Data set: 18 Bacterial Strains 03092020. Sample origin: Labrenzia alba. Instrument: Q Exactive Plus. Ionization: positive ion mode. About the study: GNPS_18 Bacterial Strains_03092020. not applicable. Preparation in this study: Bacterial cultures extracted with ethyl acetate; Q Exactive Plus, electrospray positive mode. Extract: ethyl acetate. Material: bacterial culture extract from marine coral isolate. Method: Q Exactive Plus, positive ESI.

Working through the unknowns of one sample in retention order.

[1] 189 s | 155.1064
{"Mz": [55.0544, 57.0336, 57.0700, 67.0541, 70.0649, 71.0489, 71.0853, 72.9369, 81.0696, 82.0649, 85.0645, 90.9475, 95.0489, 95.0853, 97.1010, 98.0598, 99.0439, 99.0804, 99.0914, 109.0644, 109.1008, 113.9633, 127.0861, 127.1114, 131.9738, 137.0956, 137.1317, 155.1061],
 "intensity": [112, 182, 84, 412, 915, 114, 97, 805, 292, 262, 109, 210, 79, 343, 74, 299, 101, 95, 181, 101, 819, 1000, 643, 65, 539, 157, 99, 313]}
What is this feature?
Precursor loses H2O to 137.0956, CH2O2 to 109.1008, C2H6O to 109.0644, C2H4O2 to 95.0853. Low-mass fragments fit 109.1008 C8H13+, 99.0914 C5H11N2+, 99.0804 C6H11O+, 97.1010 C7H13+, 95.0853 C7H11+, 82.0649 C5H8N+, 81.0696 C6H9+, 71.0853 C5H11+, 67.0541 C5H7+, 57.0700 C4H9+, 57.0336 C3H5O+, 55.0544 C4H7+.

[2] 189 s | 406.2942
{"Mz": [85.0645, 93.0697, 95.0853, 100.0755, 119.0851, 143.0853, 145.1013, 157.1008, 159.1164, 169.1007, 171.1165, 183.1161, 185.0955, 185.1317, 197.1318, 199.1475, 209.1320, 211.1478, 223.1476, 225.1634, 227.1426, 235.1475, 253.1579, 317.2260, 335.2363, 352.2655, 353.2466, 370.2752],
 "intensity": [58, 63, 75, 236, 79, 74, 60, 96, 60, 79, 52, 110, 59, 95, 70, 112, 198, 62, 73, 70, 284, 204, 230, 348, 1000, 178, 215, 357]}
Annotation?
Likely formula C24H39NO4 ([M+H]+, ion C24H40NO4+).
Peaks: 85.0645 C5H9O+; 93.0697 C7H9+; 95.0853 C7H11+; 100.0755 C5H10NO+; 119.0851 C9H11+; 143.0853 C11H11+; 145.1013 C11H13+; 157.1008 C12H13+; 159.1164 C12H15+; 169.1007 C13H13+; 171.1165 C13H15+; 183.1161 C14H15+; 185.0955 C13H13O+; 185.1317 C14H17+; 197.1318 C15H17+; 199.1475 C15H19+; 209.1320 C16H17+; 211.1478 C16H19+; 223.1476 C17H19+; 317.2260 C24H29+ (H11NO4 lost); 335.2363 C24H31O+ (H9NO3 lost); 353.2466 C24H33O2+ (2 H2O + NH3 lost); 370.2752 C24H36NO2+ (2 H2O lost)
Structure candidates for C24H39NO4 [M+H]+, most likely first: CC(CCC(N)=O)C1CCC2C3C(=O)CC4CC(O)CCC4(C)C3CC(O)C12C (in silico) 15%; other 85%

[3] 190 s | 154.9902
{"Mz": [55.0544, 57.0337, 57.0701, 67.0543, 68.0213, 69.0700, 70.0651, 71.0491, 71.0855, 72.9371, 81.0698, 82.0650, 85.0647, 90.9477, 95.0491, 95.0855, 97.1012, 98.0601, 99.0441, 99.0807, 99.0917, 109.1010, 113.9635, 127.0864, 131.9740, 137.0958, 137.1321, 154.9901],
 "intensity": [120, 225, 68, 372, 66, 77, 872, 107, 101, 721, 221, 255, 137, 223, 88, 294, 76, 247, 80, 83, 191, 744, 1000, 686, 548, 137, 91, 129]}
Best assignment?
Reads as iron adduct ion (FeC4H7N2O+).

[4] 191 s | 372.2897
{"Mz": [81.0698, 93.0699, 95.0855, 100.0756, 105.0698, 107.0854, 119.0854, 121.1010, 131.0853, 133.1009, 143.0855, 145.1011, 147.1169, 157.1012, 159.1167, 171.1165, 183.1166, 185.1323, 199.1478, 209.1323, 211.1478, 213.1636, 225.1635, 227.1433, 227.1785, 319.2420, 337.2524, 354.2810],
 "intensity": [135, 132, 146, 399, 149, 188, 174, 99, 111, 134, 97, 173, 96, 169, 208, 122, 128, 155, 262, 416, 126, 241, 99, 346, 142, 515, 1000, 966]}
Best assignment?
[M+H-2H2O]+ of C24H41NO4; a weak lead is CC(CCC(N)=O)C1CCC2C3C(O)CC4CC(O)CCC4(C)C3CC(O)C12C or something close to it.
Peaks: 81.0698 C6H9+; 93.0699 C7H9+; 95.0855 C7H11+; 100.0756 C5H10NO+; 105.0698 C8H9+; 107.0854 C8H11+; 119.0854 C9H11+; 121.1010 C9H13+; 131.0853 C10H11+; 133.1009 C10H13+; 143.0855 C11H11+; 145.1011 C11H13+; 147.1169 C11H15+; 157.1012 C12H13+; 159.1167 C12H15+; 171.1165 C13H15+; 183.1166 C14H15+; 185.1323 C14H17+; 199.1478 C15H19+; 211.1478 C16H19+; 213.1636 C16H21+; 225.1635 C17H21+; 227.1433 C16H19O+; 319.2420 C24H31+ (2 H2O + NH3 lost); 337.2524 C24H33O+ (H2O + NH3 lost)
Structure candidates for C24H41NO4 [M+H-2H2O]+, most likely first: CC(CCC(N)=O)C1CCC2C3C(O)CC4CC(O)CCC4(C)C3CC(O)C12C 38%; other 62%

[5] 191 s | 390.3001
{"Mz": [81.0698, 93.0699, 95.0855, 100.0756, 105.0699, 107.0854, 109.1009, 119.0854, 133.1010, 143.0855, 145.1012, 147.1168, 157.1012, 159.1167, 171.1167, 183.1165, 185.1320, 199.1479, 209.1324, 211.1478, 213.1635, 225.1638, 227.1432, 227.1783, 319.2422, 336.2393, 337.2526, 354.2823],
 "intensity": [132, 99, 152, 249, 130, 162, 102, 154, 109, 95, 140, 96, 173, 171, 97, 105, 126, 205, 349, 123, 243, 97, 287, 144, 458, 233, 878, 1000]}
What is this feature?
Composition C24H40NO3+; not identified further. Likely class: Steroids and steroid derivatives.
Peaks: 81.0698 C6H9+; 93.0699 C7H9+; 95.0855 C7H11+; 100.0756 C5H10NO+; 105.0699 C8H9+; 107.0854 C8H11+; 109.1009 C8H13+; 119.0854 C9H11+; 133.1010 C10H13+; 143.0855 C11H11+; 145.1012 C11H13+; 147.1168 C11H15+; 157.1012 C12H13+; 159.1167 C12H15+; 171.1167 C13H15+; 183.1165 C14H15+; 185.1320 C14H17+; 199.1479 C15H19+; 209.1324 C16H17+; 211.1478 C16H19+; 213.1635 C16H21+; 319.2422 C24H31+ (H9NO3 lost); 337.2526 C24H33O+ (2 H2O + NH3 lost)

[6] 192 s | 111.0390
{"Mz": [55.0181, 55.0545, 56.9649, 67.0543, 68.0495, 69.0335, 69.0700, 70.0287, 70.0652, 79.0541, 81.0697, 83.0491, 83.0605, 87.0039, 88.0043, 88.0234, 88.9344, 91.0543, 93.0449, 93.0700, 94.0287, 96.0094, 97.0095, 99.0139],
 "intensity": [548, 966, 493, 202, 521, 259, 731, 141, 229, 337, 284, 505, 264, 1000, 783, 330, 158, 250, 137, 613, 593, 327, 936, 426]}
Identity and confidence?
No annotation.

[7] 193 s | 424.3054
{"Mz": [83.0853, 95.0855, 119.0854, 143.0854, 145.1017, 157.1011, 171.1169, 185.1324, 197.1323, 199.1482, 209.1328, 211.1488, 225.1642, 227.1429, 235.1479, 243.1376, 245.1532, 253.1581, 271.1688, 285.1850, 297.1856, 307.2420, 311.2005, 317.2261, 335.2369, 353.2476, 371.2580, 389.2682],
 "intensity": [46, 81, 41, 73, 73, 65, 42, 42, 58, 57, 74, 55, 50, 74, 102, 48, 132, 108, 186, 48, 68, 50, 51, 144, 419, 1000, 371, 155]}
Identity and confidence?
Tentatively 7-Ketodeoxycholic acid, CC(CCC(=O)O)C1CCC2C3C(=O)CC4CC(O)CCC4(C)C3CC(O)C12C (C24H38O5, [M+NH4]+).
Peaks: 83.0853 C6H11+; 95.0855 C7H11+; 119.0854 C9H11+; 143.0854 C11H11+; 145.1017 C11H13+; 157.1011 C12H13+; 171.1169 C13H15+; 185.1324 C14H17+; 197.1323 C15H17+; 199.1482 C15H19+; 209.1328 C16H17+; 211.1488 C16H19+; 225.1642 C17H21+; 227.1429 C16H19O+; 307.2420 C23H31+; 311.2005 C21H27O2+; 335.2369 C24H31O+ (H11NO4 lost); 353.2476 C24H33O2+ (H9NO3 lost); 371.2580 C24H35O3+ (2 H2O + NH3 lost); 389.2682 C24H37O4+ (H2O + NH3 lost)
Structure candidates for C24H38O5 [M+NH4]+, most likely first: 7-Ketodeoxycholic acid, CC(CCC(=O)O)C1CCC2C3C(=O)CC4CC(O)CCC4(C)C3CC(O)C12C 66%; other 34%

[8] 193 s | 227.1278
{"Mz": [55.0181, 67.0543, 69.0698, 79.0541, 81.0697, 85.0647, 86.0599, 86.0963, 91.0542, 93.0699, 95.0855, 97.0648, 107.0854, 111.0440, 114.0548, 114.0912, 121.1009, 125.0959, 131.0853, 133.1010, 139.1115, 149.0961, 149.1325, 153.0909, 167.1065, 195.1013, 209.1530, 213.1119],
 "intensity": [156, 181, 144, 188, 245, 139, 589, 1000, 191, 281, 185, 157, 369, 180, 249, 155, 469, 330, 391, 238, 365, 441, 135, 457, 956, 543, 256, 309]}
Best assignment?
Precursor loses CH4O to 195.1013, C2H4O2 to 167.1065, C5H8O4 to 95.0855, C6H10O4 to 81.0697. Low-mass fragments fit 149.1325 C11H17+, 149.0961 C10H13O+, 133.1010 C10H13+, 121.1009 C9H13+, 111.0440 C6H7O2+, 107.0854 C8H11+, 97.0648 C6H9O+, 95.0855 C7H11+, 93.0699 C7H9+, 91.0542 C7H7+, 86.0963 C5H12N+, 85.0647 C5H9O+, 81.0697 C6H9+, 79.0541 C6H7+, 69.0698 C5H9+, 67.0543 C5H7+, 55.0181 C3H3O+.

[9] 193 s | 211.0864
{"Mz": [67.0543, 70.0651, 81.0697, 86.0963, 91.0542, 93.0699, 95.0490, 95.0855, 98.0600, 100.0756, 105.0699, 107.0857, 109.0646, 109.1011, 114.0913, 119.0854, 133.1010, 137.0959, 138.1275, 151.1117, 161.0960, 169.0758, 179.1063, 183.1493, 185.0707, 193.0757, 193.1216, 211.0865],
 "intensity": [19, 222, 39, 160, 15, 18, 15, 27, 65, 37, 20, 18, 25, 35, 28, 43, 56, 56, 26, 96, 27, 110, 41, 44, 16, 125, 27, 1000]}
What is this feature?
Composition C13H11N2O+; not identified further.

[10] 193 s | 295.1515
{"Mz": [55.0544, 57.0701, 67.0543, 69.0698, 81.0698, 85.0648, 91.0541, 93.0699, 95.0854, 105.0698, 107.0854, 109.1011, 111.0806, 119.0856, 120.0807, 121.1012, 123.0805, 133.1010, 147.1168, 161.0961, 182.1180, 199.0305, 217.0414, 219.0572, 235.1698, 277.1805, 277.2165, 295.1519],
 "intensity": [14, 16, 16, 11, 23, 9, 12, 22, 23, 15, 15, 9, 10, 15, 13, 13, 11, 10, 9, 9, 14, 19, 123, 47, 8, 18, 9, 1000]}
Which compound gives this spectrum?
Low-mass fragments fit 133.1010 C10H13+, 123.0805 C8H11O+, 121.1012 C9H13+, 120.0807 C8H10N+, 119.0856 C9H11+, 111.0806 C7H11O+, 109.1011 C8H13+, 107.0854 C8H11+, 105.0698 C8H9+, 95.0854 C7H11+, 93.0699 C7H9+, 91.0541 C7H7+, 85.0648 C5H9O+, 81.0698 C6H9+, 69.0698 C5H9+, 67.0543 C5H7+, 57.0701 C4H9+, 55.0544 C4H7+.

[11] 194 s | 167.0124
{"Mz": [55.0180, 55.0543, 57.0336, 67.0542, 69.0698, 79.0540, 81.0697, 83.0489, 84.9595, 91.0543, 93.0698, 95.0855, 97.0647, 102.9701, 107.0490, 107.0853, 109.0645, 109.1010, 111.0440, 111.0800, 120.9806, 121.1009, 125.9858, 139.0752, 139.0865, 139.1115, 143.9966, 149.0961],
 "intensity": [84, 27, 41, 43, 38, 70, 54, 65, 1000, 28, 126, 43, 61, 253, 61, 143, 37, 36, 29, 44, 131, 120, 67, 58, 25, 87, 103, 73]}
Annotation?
Reads as calcium adduct ion (CaC5H7N2O2+).

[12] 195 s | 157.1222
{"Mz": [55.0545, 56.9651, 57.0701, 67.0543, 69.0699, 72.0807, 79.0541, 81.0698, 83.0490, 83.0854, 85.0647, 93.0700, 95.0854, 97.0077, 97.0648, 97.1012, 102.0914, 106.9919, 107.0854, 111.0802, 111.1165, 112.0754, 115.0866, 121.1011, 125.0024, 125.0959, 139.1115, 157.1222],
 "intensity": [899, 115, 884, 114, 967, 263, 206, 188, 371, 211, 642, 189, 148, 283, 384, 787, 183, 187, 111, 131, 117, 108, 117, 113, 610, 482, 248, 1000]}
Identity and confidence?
Likely formula C9H16O2 ([M+H]+, ion C9H17O2+).
Peaks: 55.0545 C4H7+; 57.0701 C4H9+; 67.0543 C5H7+ (C4H10O2 lost); 69.0699 C5H9+ (C4H8O2 lost); 79.0541 C6H7+ (C3H10O2 lost); 81.0698 C6H9+ (C3H8O2 lost); 83.0490 C5H7O+ (C4H10O lost); 83.0854 C6H11+ (C3H6O2 lost); 85.0647 C5H9O+ (C4H8O lost); 93.0700 C7H9+ (C2H8O2 lost); 95.0854 C7H11+ (C2H6O2 lost); 97.0648 C6H9O+ (C3H8O lost); 97.1012 C7H13+ (C2H4O2 lost); 107.0854 C8H11+ (CH6O2 lost); 111.0802 C7H11O+ (C2H6O lost); 111.1165 C8H15+ (CH2O2 lost); 121.1011 C9H13+ (2 H2O lost); 125.0959 C8H13O+ (CH4O lost); 139.1115 C9H15O+ (H2O lost); 157.1222 C9H17O2+ precursor

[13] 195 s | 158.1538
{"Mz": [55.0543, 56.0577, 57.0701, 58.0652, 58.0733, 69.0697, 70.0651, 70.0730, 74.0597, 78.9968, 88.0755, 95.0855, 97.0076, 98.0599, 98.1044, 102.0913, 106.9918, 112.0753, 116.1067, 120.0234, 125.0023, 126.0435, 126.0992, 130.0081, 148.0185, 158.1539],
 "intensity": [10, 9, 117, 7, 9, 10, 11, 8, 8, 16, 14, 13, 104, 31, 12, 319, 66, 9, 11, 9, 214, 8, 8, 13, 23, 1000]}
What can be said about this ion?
Likely formula C9H19NO ([M+H]+, ion C9H20NO+).
Peaks: 57.0701 C4H9+; 88.0755 C4H10NO+ (C5H10 lost); 95.0855 C7H11+ (C2H9NO lost); 102.0913 C5H12NO+ (C4H8 lost); 158.1539 C9H20NO+ precursor

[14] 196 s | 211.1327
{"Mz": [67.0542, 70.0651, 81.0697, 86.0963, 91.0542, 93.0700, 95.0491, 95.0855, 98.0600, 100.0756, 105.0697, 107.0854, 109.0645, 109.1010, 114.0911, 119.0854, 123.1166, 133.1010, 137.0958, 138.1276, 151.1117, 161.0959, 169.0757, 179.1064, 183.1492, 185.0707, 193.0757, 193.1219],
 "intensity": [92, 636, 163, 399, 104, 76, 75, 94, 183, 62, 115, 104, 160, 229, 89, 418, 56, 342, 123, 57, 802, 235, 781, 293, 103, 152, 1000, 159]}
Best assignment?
Precursor loses H2O to 193.1219, CH4O to 179.1064, C2H4O2 to 151.1117. Low-mass fragments fit 151.1117 C10H15O+, 138.1276 C9H16N+, 133.1010 C10H13+, 123.1166 C9H15+, 119.0854 C9H11+, 109.1010 C8H13+, 107.0854 C8H11+, 105.0697 C8H9+, 95.0855 C7H11+, 95.0491 C6H7O+, 93.0700 C7H9+, 91.0542 C7H7+, 86.0963 C5H12N+, 81.0697 C6H9+, 67.0542 C5H7+.

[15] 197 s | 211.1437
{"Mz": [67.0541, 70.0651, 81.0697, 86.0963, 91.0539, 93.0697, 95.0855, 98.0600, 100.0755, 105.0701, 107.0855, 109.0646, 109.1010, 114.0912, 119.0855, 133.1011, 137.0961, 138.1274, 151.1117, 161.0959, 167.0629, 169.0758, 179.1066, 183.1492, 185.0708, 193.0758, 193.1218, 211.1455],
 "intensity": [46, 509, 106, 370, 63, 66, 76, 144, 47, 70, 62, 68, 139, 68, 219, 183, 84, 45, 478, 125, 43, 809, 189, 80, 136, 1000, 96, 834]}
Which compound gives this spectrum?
Composition C11H19N2O2+; not identified further. This scan alone may not settle the call.

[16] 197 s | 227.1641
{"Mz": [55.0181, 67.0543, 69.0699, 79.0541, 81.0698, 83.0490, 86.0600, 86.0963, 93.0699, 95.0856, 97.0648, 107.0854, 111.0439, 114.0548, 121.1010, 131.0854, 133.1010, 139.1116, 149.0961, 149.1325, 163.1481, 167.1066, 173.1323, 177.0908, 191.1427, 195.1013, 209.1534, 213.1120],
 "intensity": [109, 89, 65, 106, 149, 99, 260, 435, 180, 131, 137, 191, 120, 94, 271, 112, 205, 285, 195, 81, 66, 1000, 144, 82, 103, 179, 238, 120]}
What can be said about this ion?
Precursor loses H2O to 209.1534, 2 H2O to 191.1427, 3 H2O to 173.1323. Low-mass fragments fit 163.1481 C12H19+, 149.1325 C11H17+, 121.1010 C9H13+, 107.0854 C8H11+, 97.0648 C6H9O+, 95.0856 C7H11+, 93.0699 C7H9+, 83.0490 C5H7O+, 81.0698 C6H9+, 79.0541 C6H7+, 69.0699 C5H9+, 67.0543 C5H7+, 55.0181 C3H3O+.

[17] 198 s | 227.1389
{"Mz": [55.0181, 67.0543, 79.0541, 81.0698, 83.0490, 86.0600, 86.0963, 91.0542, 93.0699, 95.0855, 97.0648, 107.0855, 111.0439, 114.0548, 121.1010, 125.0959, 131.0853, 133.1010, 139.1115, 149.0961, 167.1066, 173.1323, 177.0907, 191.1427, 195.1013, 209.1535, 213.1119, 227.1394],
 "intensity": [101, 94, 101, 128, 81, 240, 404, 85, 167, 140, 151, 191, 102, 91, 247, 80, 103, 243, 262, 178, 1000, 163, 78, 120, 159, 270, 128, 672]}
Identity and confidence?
[M+H]+ of C11H18N2O3; a weak lead is cyclo(L-Leu-L-4-Hyp), CC(C)CC1NC(=O)C2CC(O)CN2C1=O or something close to it.
Peaks: 55.0181 C3H3O+; 67.0543 C5H7+; 79.0541 C6H7+; 81.0698 C6H9+; 83.0490 C5H7O+; 86.0600 C4H8NO+; 86.0963 C5H12N+; 91.0542 C7H7+; 93.0699 C7H9+; 95.0855 C7H11+; 97.0648 C6H9O+; 107.0855 C8H11+; 111.0439 C6H7O2+; 114.0548 C5H8NO2+; 121.1010 C9H13+; 125.0959 C8H13O+; 131.0853 C10H11+ (CH8N2O3 lost); 133.1010 C10H13+ (CH6N2O3 lost); 139.1115 C9H15O+ (C2H4N2O2 lost); 149.0961 C10H13O+ (CH6N2O2 lost); 167.1066 C10H15O2+ (CH4N2O lost); 227.1394 C11H19N2O3+ precursor

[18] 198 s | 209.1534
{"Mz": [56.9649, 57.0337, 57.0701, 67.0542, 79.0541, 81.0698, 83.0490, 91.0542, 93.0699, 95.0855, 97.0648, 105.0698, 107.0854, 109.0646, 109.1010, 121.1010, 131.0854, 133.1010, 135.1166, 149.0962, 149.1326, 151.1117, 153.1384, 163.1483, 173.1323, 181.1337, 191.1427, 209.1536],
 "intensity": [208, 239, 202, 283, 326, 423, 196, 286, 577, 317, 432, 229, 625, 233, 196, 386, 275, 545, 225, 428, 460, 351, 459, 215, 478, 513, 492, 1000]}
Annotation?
Precursor loses H2O to 191.1427, 2 H2O to 173.1323, CH2O2 to 163.1483, C2H4O2 to 149.1326. Low-mass fragments fit 163.1483 C12H19+, 153.1384 C9H17N2+, 151.1117 C10H15O+, 149.1326 C11H17+, 149.0962 C10H13O+, 135.1166 C10H15+, 133.1010 C10H13+, 121.1010 C9H13+, 109.1010 C8H13+, 107.0854 C8H11+, 105.0698 C8H9+, 97.0648 C6H9O+, 95.0855 C7H11+, 93.0699 C7H9+, 91.0542 C7H7+, 83.0490 C5H7O+, 81.0698 C6H9+, 79.0541 C6H7+, 67.0542 C5H7+, 57.0701 C4H9+, 57.0337 C3H5O+.

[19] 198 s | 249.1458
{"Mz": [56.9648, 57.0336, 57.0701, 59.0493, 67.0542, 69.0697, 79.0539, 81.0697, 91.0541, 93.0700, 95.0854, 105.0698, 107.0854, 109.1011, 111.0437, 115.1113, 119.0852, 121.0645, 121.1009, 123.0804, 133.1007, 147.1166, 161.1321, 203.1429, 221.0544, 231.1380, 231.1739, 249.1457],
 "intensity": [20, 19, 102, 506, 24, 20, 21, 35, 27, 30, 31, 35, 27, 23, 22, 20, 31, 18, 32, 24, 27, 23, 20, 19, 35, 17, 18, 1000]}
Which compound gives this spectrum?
Likely formula C13H22O3 ([M+Na]+, ion C13H22NaO3+). Another ion of the same compound would help confirm this.
Peaks: 57.0701 C4H9+; 59.0493 C3H7O+; 67.0542 C5H7+; 79.0539 C6H7+; 81.0697 C6H9+; 91.0541 C7H7+; 93.0700 C7H9+; 95.0854 C7H11+; 105.0698 C8H9+; 107.0854 C8H11+; 109.1011 C8H13+; 111.0437 C6H7O2+; 119.0852 C9H11+; 121.1009 C9H13+; 123.0804 C8H11O+; 133.1007 C10H13+; 147.1166 C11H15+; 249.1457 C13H22NaO3+ precursor
